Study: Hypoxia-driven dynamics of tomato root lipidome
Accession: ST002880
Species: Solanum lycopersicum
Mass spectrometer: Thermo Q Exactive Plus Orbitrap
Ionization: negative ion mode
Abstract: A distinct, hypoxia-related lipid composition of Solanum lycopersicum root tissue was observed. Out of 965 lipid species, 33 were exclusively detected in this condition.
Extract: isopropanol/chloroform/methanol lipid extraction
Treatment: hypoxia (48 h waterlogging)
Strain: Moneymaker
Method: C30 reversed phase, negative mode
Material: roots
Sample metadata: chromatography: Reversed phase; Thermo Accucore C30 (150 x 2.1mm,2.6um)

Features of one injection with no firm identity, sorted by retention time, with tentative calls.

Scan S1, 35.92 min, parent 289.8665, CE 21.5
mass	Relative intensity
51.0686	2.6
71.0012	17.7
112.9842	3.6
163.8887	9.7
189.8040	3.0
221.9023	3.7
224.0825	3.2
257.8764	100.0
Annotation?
Likely inorganic or metal-containing ion. This scan alone may not settle the call. (p = 0.78)

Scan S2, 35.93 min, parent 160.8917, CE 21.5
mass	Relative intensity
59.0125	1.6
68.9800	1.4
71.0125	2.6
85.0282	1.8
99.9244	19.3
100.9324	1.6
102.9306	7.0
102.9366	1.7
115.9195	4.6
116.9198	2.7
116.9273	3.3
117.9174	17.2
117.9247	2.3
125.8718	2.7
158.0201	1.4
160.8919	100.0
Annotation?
Likely inorganic or metal-containing ion. (p = 0.80) The spectrum may be mixed.

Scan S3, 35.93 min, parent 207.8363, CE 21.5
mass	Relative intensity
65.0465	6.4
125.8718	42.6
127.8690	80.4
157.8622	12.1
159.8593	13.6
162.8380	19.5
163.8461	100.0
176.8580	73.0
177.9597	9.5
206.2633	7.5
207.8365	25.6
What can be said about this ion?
Likely inorganic or metal-containing ion. (p = 0.80) The spectrum may be mixed.

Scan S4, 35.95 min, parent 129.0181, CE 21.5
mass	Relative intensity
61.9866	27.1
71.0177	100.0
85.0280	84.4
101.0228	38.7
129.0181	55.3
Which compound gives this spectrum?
Likely inorganic or metal-containing ion. This scan alone may not settle the call. (p = 0.78) The spectrum may be mixed.

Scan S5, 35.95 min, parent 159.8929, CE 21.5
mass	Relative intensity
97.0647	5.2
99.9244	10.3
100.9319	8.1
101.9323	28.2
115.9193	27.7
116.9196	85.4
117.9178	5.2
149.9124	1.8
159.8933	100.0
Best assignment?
Likely inorganic or metal-containing ion. (p = 0.80) The spectrum may be mixed.

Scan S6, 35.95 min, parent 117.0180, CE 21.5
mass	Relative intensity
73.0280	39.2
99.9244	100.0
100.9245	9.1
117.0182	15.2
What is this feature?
Likely inorganic or metal-containing ion. (p = 0.80) The spectrum may be mixed.

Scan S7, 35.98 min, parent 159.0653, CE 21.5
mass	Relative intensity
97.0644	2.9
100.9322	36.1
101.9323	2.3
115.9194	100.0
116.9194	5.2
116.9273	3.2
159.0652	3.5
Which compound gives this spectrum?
Likely inorganic or metal-containing ion. (p = 0.80) The spectrum may be mixed.

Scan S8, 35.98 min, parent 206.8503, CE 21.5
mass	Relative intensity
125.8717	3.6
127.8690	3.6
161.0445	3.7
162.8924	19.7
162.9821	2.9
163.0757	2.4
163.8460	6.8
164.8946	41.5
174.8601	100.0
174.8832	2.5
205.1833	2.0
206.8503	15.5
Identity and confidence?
Likely inorganic or metal-containing ion. (p = 0.80) The spectrum may be mixed.

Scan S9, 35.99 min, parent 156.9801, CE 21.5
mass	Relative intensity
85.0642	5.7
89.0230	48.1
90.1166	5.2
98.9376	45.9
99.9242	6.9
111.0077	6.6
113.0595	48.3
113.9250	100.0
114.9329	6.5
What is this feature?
Likely inorganic or metal-containing ion. This scan alone may not settle the call. (p = 0.78) The spectrum may be mixed.

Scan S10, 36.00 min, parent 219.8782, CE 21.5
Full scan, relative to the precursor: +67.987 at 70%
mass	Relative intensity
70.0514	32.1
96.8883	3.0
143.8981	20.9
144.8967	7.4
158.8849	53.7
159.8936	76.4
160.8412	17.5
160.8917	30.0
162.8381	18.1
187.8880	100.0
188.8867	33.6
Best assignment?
Likely inorganic or metal-containing ion. (p = 0.80)

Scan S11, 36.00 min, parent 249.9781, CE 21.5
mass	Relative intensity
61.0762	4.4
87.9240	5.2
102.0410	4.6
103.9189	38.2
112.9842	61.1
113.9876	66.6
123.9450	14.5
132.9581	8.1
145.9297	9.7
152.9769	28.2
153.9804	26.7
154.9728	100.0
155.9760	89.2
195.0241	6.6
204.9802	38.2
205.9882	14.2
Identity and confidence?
Likely inorganic or metal-containing ion. (p = 0.80) The spectrum may be mixed.

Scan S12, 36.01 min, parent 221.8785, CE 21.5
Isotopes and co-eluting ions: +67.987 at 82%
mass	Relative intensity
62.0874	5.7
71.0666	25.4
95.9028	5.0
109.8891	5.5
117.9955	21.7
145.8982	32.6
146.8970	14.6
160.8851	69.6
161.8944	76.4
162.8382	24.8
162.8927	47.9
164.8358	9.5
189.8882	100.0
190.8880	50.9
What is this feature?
Likely inorganic or metal-containing ion. (p = 0.80)

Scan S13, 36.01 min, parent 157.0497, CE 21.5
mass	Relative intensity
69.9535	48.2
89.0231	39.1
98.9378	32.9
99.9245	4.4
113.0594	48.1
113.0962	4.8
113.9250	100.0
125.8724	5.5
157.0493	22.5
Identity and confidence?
Likely inorganic or metal-containing ion. This scan alone may not settle the call. (p = 0.78) The spectrum may be mixed.

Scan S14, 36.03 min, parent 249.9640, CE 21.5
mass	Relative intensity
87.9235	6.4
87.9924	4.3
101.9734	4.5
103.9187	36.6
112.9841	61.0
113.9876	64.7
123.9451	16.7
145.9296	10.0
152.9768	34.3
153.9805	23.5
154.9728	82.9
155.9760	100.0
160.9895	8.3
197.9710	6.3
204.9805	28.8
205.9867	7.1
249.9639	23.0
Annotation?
Likely inorganic or metal-containing ion. (p = 0.80) The spectrum may be mixed.

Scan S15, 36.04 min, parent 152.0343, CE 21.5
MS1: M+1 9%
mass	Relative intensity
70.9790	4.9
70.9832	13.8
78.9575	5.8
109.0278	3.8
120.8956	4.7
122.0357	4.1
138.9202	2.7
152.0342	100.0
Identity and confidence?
Losses from the precursor: HNCO to 109.0278.

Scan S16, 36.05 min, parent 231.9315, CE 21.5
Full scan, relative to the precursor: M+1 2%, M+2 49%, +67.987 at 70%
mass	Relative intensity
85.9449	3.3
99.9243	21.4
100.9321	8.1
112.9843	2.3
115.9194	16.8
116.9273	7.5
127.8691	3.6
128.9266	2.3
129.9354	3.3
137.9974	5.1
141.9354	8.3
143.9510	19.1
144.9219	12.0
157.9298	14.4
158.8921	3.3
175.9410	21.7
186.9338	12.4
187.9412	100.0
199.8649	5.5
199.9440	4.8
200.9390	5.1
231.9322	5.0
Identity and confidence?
Likely inorganic or metal-containing ion. (p = 0.80)

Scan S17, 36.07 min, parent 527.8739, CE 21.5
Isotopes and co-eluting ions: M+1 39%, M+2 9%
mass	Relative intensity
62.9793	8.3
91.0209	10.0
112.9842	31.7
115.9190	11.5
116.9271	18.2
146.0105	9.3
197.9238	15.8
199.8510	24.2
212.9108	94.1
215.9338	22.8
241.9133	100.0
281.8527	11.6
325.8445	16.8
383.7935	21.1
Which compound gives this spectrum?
Likely inorganic or metal-containing ion. (p = 0.80)

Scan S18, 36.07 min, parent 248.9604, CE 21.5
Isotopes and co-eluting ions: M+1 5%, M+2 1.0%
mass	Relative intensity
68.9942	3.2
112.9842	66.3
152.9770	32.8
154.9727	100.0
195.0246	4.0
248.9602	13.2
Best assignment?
Likely inorganic or metal-containing ion. (p = 0.80)

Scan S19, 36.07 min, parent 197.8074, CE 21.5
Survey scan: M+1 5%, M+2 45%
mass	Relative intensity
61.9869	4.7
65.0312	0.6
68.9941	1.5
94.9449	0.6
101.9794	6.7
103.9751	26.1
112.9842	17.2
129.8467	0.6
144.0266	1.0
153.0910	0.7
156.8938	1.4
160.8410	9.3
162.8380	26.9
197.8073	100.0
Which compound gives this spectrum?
Likely inorganic or metal-containing ion. (p = 0.80)

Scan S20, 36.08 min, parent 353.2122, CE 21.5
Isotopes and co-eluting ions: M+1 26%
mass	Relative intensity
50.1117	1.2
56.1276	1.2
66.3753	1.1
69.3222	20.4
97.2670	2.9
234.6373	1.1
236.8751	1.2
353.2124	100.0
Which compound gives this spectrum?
Ion formula probably C23H29O3-. This scan alone may not settle the call.

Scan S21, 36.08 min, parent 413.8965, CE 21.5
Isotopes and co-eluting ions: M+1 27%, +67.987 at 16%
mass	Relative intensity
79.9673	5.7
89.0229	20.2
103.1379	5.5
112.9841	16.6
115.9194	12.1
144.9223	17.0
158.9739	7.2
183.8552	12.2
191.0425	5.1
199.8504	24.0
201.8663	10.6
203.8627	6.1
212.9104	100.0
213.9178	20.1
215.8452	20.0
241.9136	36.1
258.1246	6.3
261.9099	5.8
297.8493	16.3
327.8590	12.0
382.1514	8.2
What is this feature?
Likely inorganic or metal-containing ion. (p = 0.80)

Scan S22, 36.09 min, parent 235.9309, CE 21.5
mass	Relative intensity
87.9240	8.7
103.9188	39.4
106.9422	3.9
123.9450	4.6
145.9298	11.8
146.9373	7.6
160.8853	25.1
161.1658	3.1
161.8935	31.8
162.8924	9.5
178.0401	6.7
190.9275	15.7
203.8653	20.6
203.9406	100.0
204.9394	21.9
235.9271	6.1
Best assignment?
Likely inorganic or metal-containing ion. (p = 0.80) The spectrum may be mixed.
